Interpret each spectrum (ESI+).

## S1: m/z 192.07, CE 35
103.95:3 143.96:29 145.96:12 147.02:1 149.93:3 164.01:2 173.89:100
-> Best ion formula, uncertain: C7H14NO3S+. This spectrum alone may not be enough to confirm it. Eluted at 2235 s.

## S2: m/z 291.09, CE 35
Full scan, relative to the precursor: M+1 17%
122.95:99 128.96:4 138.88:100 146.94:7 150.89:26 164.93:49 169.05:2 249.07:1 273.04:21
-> Best ion formula, uncertain: C15H15O6+. This spectrum alone may not be enough to confirm it. Eluted at 2255 s.

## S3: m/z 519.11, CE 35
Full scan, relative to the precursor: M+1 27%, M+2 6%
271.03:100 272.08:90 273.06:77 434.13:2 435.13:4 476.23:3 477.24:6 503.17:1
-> Best ion formula, uncertain: C24H23O13+. This spectrum alone may not be enough to confirm it. (p = 0.66). Eluted at 2335 s.

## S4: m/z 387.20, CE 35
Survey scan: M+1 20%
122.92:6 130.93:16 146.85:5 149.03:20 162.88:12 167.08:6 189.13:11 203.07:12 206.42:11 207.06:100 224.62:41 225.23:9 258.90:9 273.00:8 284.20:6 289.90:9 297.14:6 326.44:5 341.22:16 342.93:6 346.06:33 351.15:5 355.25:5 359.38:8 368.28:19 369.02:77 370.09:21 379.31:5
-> Best ion formula, uncertain: C19H31O8+. This spectrum alone may not be enough to confirm it. Eluted at 2252 s.

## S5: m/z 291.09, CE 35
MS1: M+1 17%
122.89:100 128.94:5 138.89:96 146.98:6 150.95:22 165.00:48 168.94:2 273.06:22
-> Best ion formula, uncertain: C15H15O6+. This spectrum alone may not be enough to confirm it. Eluted at 2285 s.

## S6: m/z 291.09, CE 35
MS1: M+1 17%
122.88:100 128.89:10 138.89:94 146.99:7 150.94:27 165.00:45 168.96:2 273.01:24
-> Best ion formula, uncertain: C15H15O6+. This spectrum alone may not be enough to confirm it. Eluted at 2289 s.

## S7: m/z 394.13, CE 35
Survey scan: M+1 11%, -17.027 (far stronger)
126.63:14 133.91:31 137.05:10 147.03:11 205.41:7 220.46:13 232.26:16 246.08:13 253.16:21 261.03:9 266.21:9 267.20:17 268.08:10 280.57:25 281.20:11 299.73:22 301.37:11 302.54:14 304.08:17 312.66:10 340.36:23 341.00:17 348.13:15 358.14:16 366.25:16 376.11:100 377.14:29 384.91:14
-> Best ion formula, uncertain: C15H24NO11+. This spectrum alone may not be enough to confirm it. Eluted at 2199 s.

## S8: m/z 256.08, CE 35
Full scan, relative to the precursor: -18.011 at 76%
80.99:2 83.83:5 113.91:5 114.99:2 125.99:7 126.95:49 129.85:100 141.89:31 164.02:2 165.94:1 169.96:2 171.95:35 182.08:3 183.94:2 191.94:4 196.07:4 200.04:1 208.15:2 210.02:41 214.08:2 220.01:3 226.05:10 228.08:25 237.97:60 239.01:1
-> Best ion formula, uncertain: C11H14NO6+. This spectrum alone may not be enough to confirm it. Eluted at 2556 s.

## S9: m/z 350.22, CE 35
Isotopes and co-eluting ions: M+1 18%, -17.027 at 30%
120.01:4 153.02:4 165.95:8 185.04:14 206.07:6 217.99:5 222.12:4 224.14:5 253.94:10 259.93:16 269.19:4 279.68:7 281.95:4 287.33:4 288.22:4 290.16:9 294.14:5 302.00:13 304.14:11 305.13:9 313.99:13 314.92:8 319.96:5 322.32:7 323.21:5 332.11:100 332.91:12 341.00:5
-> Best ion formula, uncertain: C16H32NO7+. This spectrum alone may not be enough to confirm it. Eluted at 2514 s.

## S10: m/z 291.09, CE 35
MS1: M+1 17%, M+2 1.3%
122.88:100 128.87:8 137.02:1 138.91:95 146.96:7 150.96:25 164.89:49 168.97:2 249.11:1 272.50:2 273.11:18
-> Best ion formula, uncertain: C15H15O6+. This spectrum alone may not be enough to confirm it. Eluted at 2251 s.

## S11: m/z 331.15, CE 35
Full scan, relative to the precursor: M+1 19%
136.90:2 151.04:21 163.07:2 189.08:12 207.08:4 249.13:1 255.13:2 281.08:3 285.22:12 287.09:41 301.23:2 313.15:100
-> Best ion formula, uncertain: C19H23O5+. This spectrum alone may not be enough to confirm it. Eluted at 2580 s.

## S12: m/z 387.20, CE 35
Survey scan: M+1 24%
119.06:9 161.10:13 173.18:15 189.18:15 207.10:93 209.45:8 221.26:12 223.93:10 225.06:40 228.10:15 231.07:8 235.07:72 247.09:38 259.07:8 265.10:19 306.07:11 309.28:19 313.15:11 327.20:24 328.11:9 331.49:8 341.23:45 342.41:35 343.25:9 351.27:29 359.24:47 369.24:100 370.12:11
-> Best ion formula, uncertain: C19H31O8+. This spectrum alone may not be enough to confirm it. Eluted at 2352 s.

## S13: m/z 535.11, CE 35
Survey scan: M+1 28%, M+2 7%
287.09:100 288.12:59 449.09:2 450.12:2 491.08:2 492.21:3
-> Best ion formula, uncertain: C24H23O14+. This spectrum alone may not be enough to confirm it. (p = 0.70). Eluted at 2234 s.

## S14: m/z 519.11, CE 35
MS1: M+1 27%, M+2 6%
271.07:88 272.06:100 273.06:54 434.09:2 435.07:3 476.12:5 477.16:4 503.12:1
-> Best ion formula, uncertain: C24H23O13+. This spectrum alone may not be enough to confirm it. (p = 0.64). Eluted at 2331 s.

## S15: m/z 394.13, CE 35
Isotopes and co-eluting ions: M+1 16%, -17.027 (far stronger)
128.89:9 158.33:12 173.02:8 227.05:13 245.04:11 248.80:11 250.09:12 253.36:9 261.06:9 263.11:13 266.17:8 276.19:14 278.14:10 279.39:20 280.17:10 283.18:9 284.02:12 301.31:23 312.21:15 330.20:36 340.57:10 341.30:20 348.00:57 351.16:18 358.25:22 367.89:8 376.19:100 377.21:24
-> Best ion formula, uncertain: C15H24NO11+. This spectrum alone may not be enough to confirm it. Eluted at 2203 s.

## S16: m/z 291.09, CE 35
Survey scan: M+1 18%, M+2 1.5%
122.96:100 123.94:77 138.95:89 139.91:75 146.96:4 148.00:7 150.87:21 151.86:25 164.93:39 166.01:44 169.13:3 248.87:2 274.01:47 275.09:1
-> Best ion formula, uncertain: C15H15O6+. This spectrum alone may not be enough to confirm it. Eluted at 2259 s.

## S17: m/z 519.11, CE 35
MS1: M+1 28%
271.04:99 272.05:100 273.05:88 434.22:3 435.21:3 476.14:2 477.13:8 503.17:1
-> Best ion formula, uncertain: C24H23O13+. This spectrum alone may not be enough to confirm it. (p = 0.66). Eluted at 2339 s.

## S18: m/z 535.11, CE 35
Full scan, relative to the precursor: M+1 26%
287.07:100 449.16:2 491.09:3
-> Best ion formula, uncertain: C24H23O14+. This spectrum alone may not be enough to confirm it. (p = 0.65). Eluted at 2231 s.

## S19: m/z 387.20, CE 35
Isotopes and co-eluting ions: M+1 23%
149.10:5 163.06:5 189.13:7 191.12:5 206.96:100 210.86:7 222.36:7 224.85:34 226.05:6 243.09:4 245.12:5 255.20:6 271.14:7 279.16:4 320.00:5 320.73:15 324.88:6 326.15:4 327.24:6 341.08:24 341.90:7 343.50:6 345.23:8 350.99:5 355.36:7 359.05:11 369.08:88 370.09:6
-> Best ion formula, uncertain: C19H31O8+. This spectrum alone may not be enough to confirm it. Eluted at 2248 s.

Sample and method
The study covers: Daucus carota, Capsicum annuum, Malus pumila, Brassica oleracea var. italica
Instrument: LTQ-FT (Thermo Fisher Scientific)
Run details: tissue: fruit; isolate: KDRI2022_SE62_KP015; organism: Fragaria x ananassa
Dataset: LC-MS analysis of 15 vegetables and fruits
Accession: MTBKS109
